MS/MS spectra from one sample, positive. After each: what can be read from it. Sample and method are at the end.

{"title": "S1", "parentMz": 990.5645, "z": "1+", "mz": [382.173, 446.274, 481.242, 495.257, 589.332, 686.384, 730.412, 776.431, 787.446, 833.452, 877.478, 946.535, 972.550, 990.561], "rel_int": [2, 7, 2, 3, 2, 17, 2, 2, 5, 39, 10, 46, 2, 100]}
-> Fragment formulas: 946.535 C47H73N9NaO10+, 877.478 C43H66N8NaO10+, 833.452 C41H62N8NaO9+. [M+Na]+ of C49H77N9O11; a weak lead is CC(C)CC(NC(=O)C(Cc1ccccc1)NC(=O)C1CCCN1C(=O)C1CCCN1C(=O)C(NC(=O)C(NC(=O)C(NC(=O)C1CCCN1C(=O)C(N)C(C)O)C(C)C)C(C)C)C(C)C)C(=O)O or something close to it. Class: Polypeptides. Elutes at 6.2 min.
Possible structures for C49H77N9O11 [M+Na]+ (probability): CC(C)CC(NC(=O)C(Cc1ccccc1)NC(=O)C1CCCN1C(=O)C1CCCN1C(=O)C(NC(=O)C(NC(=O)C(NC(=O)C1CCCN1C(=O)C(N)C(C)O)C(C)C)C(C)C)C(C)C)C(=O)O, p=19%; something else, p=81%

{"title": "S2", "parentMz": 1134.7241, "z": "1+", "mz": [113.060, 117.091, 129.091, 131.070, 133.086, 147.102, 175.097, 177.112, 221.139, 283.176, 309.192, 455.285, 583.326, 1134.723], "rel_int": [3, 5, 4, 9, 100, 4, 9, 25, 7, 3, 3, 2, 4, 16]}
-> Small ions: 131.070 C6H11O3+, 117.091 C6H13O2+. Formula: undetermined. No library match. Elutes at 6.2 min.

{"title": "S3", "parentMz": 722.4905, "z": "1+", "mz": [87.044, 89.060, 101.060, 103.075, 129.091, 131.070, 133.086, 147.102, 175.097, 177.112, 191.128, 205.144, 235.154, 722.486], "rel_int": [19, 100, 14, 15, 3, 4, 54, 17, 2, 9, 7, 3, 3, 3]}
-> Small ions: 147.102 C7H15O3+, 103.075 C5H11O2+, 101.060 C5H9O2+, 89.060 C4H9O2+, 87.044 C4H7O2+. Formula: undetermined. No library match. Elutes at 6.3 min.

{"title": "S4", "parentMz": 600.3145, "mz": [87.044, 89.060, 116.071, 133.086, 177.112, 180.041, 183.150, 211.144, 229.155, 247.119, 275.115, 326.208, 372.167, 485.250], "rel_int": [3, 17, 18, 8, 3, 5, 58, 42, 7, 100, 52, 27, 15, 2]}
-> Fragments: 247.119 C12H15N4O2+, 183.150 C10H19N2O+. Ion formula probably C29H42N7O7+. Elutes at 6.3 min.

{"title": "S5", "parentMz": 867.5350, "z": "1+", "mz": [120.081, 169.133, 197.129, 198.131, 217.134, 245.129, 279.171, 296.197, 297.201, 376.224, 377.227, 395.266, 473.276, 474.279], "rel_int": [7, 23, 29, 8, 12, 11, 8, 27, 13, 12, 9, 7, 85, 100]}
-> Assigned ions: 474.279 C34H36NO+, 296.197 C15H26N3O3+, 245.129 C14H17N2O2+, 217.134 C13H17N2O+, 197.129 C10H17N2O2+, 169.133 C9H17N2O+. Likely formula C45H70N8O9 ([M+H]+, ion C45H71N8O9+). Elutes at 6.3 min.

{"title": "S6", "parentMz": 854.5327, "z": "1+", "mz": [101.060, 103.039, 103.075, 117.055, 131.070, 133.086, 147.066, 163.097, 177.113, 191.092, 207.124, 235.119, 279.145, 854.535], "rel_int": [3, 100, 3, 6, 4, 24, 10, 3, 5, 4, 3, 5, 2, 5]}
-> Small ions: 147.066 C6H11O4+, 117.055 C5H9O3+, 103.039 C4H7O3+. Formula: undetermined. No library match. Elutes at 6.3 min.

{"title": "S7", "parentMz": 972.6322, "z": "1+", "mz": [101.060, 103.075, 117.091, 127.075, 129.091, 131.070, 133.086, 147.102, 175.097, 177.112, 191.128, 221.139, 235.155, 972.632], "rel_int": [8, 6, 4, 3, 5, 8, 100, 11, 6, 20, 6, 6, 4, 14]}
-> Small ions: 147.102 C7H15O3+, 131.070 C6H11O3+, 129.091 C7H13O2+, 103.075 C5H11O2+, 101.060 C5H9O2+. Formula: undetermined. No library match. Elutes at 6.3 min.

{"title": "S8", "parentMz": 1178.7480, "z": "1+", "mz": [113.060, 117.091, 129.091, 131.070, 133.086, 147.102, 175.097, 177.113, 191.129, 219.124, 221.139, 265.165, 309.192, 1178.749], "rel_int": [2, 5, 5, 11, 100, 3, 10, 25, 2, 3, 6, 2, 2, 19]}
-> Small ions: 131.070 C6H11O3+, 117.091 C6H13O2+. Formula: undetermined. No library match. Elutes at 6.3 min.

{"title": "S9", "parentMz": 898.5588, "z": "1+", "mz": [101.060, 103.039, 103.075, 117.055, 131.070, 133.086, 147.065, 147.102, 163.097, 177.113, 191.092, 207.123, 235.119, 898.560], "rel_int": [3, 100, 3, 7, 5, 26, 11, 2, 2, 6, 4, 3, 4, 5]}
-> Small ions: 147.065 C6H11O4+, 117.055 C5H9O3+, 103.039 C4H7O3+. Formula: undetermined. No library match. Elutes at 6.3 min.

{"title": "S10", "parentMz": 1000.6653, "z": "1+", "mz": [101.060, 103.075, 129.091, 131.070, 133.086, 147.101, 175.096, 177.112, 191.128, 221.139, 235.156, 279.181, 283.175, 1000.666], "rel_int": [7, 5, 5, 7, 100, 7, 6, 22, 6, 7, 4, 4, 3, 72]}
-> Fragments: 221.139 C10H21O5+, 191.128 C9H19O4+, 177.112 C8H17O4+, 147.101 C7H15O3+, 131.070 C6H11O3+, 101.060 C5H9O2+. Ion formula probably C46H98NO21+. Elutes at 6.3 min.

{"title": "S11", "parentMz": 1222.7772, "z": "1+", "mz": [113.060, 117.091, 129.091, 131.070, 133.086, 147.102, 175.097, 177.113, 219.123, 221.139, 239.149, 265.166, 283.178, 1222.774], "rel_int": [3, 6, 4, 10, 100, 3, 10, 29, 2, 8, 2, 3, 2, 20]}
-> Small ions: 131.070 C6H11O3+, 117.091 C6H13O2+. Formula: undetermined. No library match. Elutes at 6.3 min.

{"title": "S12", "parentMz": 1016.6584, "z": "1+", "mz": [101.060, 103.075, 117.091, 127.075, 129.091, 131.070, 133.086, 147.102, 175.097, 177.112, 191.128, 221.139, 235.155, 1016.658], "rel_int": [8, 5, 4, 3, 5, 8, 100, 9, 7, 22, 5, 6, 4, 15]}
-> Small ions: 147.102 C7H15O3+, 131.070 C6H11O3+, 129.091 C7H13O2+, 101.060 C5H9O2+. Formula: undetermined. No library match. Elutes at 6.4 min.

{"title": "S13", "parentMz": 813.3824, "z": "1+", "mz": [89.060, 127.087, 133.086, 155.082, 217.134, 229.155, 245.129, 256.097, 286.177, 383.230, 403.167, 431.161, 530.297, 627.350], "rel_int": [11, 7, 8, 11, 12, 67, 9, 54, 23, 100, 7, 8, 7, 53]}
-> Small ions: 155.082 C7H11N2O2+, 127.087 C6H11N2O+, 89.060 C4H9O2+. Formula: undetermined. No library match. Elutes at 6.4 min.

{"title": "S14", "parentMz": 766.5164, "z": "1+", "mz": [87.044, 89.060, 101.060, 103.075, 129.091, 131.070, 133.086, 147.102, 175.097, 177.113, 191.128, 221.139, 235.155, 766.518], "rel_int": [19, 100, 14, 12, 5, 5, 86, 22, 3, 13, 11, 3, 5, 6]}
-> Main product ions: 177.113 C8H17O4+, 147.102 C7H15O3+, 103.075 C5H11O2+, 101.060 C5H9O2+, 89.060 C4H9O2+, 87.044 C4H7O2+. Likely formula C35H72O16 ([M+NH4]+, ion C35H76NO16+). Class: Organooxygen compounds. Elutes at 6.4 min.

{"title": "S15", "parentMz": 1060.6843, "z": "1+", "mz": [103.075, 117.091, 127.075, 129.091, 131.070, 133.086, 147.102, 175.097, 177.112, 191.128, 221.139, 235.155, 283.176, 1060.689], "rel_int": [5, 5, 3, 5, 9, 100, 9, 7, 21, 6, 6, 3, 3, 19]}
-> Assigned ions: 177.112 C8H17O4+, 175.097 C8H15O4+, 147.102 C7H15O3+, 131.070 C6H11O3+. Ion formula probably C48H102NO23+. Elutes at 6.4 min.

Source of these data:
Organism: Escherichia coli
Instrument: Orbitrap ID-X
Preparation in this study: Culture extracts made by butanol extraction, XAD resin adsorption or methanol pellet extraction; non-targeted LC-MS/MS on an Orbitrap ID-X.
Extract: XAD resin
Medium: M20
Method: Orbitrap ID-X LC-MS/MS
Data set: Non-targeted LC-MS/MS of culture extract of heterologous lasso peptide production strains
